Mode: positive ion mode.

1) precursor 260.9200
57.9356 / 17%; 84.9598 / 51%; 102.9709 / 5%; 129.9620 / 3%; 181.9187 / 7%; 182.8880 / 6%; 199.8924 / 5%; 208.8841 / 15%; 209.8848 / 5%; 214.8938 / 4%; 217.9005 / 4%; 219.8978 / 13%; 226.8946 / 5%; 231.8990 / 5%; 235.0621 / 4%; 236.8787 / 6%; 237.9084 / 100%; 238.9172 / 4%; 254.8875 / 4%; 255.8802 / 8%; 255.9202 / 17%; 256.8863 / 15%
Reads as inorganic or metal-containing ion. Confidence 0.80. It comes off at 6.3 min.

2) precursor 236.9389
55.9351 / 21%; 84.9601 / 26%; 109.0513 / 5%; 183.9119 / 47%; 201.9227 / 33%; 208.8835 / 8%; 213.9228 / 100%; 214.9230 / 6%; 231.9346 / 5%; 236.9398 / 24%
Reads as inorganic or metal-containing ion. Confidence 0.80. It comes off at 6.4 min.

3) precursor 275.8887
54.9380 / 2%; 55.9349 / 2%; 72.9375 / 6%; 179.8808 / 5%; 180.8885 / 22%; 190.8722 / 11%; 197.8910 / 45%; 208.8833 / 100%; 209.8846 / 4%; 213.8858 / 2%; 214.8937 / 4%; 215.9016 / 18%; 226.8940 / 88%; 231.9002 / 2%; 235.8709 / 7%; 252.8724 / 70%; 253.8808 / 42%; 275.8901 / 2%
Reads as inorganic or metal-containing ion. Confidence 0.80. It comes off at 6.4 min.

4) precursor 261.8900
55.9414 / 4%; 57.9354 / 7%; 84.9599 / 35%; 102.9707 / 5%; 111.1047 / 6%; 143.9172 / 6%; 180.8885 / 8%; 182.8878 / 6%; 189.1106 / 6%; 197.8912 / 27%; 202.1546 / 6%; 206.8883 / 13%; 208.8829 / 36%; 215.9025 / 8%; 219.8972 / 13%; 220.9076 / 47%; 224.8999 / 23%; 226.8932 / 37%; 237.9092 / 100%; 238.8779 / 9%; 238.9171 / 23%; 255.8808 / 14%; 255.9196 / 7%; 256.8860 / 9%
Reads as inorganic or metal-containing ion. Confidence 0.80. It comes off at 6.6 min.

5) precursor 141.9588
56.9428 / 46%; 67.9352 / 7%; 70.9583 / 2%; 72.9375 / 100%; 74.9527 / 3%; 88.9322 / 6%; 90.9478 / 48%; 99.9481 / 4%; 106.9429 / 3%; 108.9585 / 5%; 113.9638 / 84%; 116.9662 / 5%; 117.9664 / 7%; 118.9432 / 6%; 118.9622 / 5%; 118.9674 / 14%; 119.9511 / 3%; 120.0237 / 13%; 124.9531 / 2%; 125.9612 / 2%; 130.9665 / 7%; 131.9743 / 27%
Reads as inorganic or metal-containing ion. Confidence 0.80. It comes off at 9.0 min.

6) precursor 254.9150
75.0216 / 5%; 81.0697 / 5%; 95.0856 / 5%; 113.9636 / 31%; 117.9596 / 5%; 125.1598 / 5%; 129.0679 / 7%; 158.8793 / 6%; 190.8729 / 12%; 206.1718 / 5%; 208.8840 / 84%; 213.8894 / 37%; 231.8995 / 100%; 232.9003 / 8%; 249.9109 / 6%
Reads as inorganic or metal-containing ion. Confidence 0.80. It comes off at 10.2 min.

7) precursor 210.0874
117.9596 / 40%; 119.9572 / 11%; 128.9509 / 16%; 146.9611 / 11%; 150.0665 / 44% (C7H8N3O+ (C2H4O2 lost)); 150.1022 / 7%; 150.9220 / 6%; 168.0769 / 100% (C7H10N3O2+ (C2H2O lost)); 175.9637 / 8%
Ion C9H12N3O3+, likely [M+H]+ of C9H11N3O3; structure open. Confidence 0.73. It comes off at 11.0 min.

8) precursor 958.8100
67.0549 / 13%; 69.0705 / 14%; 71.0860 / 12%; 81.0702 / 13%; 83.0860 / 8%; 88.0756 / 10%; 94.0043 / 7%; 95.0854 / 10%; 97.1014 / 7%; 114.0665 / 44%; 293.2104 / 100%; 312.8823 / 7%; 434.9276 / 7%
By mass alone: 97.1014 C7H13+, 95.0854 C7H11+, 88.0756 C4H10NO+, 83.0860 C6H11+, 81.0702 C6H9+, 71.0860 C5H11+, 69.0705 C5H9+, 67.0549 C5H7+. It comes off at 11.2 min.

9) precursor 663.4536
57.0704 / 33% (C4H9+); 261.9286 / 5%; 305.6728 / 5%; 327.0780 / 45% (C18H16O4P+); 383.1402 / 59% (C22H24O4P+); 439.2036 / 81% (C26H32O4P+); 440.2060 / 8%; 495.2663 / 100% (C30H40O4P+); 496.2715 / 16%; 511.0995 / 5%; 551.3290 / 45% (C34H48O4P+); 607.3914 / 10% (C38H56O4P+ (C4H8 lost)); 618.4662 / 4%
[M+H]+ of C42H63O4P; probably Tris(2,4-di-tert-butylphenyl)phosphate, CC(C)(C)c1ccc(OP(=O)(Oc2ccc(C(C)(C)C)cc2C(C)(C)C)Oc2ccc(C(C)(C)C)cc2C(C)(C)C)c(C(C)(C)C)c1 or a near isomer. Likely class: Organic phosphoric acids and derivatives. Confidence 0.72. It comes off at 12.1 min.
Ranked candidates for C42H63O4P [M+H]+: Tris(2,4-di-tert-butylphenyl)phosphate, CC(C)(C)c1ccc(OP(=O)(Oc2ccc(C(C)(C)C)cc2C(C)(C)C)Oc2ccc(C(C)(C)C)cc2C(C)(C)C)c(C(C)(C)C)c1: 0.40; other: 0.60

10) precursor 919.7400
55.0548 / 5% (C4H7+); 67.0545 / 12% (C5H7+); 69.0702 / 7% (C5H9+); 71.0856 / 6% (C5H11+); 79.0543 / 7% (C6H7+); 81.0699 / 11% (C6H9+); 83.0856 / 8% (C6H11+); 93.0695 / 6% (C7H9+); 95.0853 / 8% (C7H11+); 121.1014 / 8% (C9H13+); 135.1163 / 5% (C10H15+); 248.0541 / 6%; 312.9096 / 5%; 317.2086 / 100% (C18H30NaO3+); 318.2120 / 9%; 319.2238 / 23% (C18H32NaO3+); 448.4402 / 5%; 637.4817 / 21%; 919.7300 / 9% (C57H100NaO7+ (precursor))
Best ion formula, uncertain: C57H100NaO7+. It comes off at 13.5 min.

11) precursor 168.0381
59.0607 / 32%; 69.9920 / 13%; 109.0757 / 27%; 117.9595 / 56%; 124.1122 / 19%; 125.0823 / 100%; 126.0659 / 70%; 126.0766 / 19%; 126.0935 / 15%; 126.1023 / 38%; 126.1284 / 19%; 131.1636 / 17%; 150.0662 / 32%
By mass alone: 59.0607 C2H7N2+. It comes off at 13.7 min.

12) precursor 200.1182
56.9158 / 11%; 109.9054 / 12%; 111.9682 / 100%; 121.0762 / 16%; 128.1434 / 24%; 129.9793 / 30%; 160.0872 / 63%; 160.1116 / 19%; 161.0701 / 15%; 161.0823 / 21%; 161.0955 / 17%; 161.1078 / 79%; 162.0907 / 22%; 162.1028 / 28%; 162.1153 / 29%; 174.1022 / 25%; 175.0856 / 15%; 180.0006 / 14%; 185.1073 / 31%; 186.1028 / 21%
By mass alone: 174.1022 C10H12N3+, 121.0762 C7H9N2+. It comes off at 13.8 min.

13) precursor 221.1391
56.0499 / 5% (C3H6N+); 59.0609 / 7% (C2H7N2+); 83.0606 / 4% (C4H7N2+); 87.9770 / 43%; 95.0599 / 4% (C5H7N2+); 96.0806 / 5% (C6H10N+); 97.0761 / 8% (C5H9N2+); 98.0603 / 5% (C5H8NO+); 109.0760 / 7% (C6H9N2+); 113.9639 / 13%; 121.0761 / 8% (C7H9N2+); 122.0713 / 14% (C6H8N3+ (C5H9NO lost)); 124.0871 / 19% (C6H10N3+ (C5H7NO lost)); 135.0917 / 6% (C8H11N2+ (C3H6N2O lost)); 136.0870 / 15% (C7H10N3+ (C4H7NO lost)); 137.0815 / 6% (C6H9N4+ (C5H8O lost)); 137.1073 / 7% (C8H13N2+ (C3H4N2O lost)); 138.1025 / 6% (C7H12N3+ (C4H5NO lost)); 138.9588 / 38%; 149.0828 / 5% (C7H9N4+ (C4H8O lost)); 156.9696 / 69%; 161.1075 / 22% (C10H13N2+ (CH4N2O lost)); 162.1025 / 79% (C9H12N3+ (C2H5NO lost)); 162.1276 / 6%; 163.0861 / 18% (C9H11N2O+ (C2H6N2 lost)); 163.0974 / 25% (C8H11N4+ (C3H6O lost)); 163.1236 / 15% (C10H15N2+ (CH2N2O lost)); 176.1185 / 7% (C10H14N3+ (CH3NO lost)); 178.0973 / 6% (C9H12N3O+ (C2H5N lost)); 178.1337 / 15% (C10H16N3+ (HNCO lost)); 179.0928 / 6% (C8H11N4O+ (C3H6 lost)); 179.1288 / 35% (C9H15N4+ (C2H2O lost)); 180.1130 / 19% (C9H14N3O+ (C2H3N lost)); 203.1315 / 4%; 204.1111 / 24%; 221.1405 / 100% (C11H17N4O+ (precursor))
Best ion formula, uncertain: C11H17N4O+. Another ion of the same compound would help confirm this. Confidence 0.86. It comes off at 13.8 min.

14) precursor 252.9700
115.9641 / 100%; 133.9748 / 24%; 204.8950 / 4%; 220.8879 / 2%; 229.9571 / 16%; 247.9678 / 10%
Reads as inorganic or metal-containing ion. Confidence 0.80. It comes off at 14.0 min.

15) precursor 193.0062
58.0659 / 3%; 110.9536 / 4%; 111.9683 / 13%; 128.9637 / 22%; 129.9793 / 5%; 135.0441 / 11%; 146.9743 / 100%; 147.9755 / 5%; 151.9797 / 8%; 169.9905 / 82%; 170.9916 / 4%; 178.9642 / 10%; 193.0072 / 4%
Reads as iron adduct ion (FeC7H9N2O+). Confidence 0.68. It comes off at 14.0 min.

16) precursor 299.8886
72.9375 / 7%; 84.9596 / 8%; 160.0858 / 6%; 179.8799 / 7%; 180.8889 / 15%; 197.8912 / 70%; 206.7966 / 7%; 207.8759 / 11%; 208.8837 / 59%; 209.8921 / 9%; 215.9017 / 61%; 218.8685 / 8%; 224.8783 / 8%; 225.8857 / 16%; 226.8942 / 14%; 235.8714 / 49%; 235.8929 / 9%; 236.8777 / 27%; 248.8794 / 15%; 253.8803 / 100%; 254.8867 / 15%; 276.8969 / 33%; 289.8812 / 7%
Reads as inorganic or metal-containing ion. Confidence 0.80. It comes off at 14.1 min.

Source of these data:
Acquired on: Q Exactive
Run details: run type: blank
Data set: ABX 3D Mouse Plates 22-28
Accession: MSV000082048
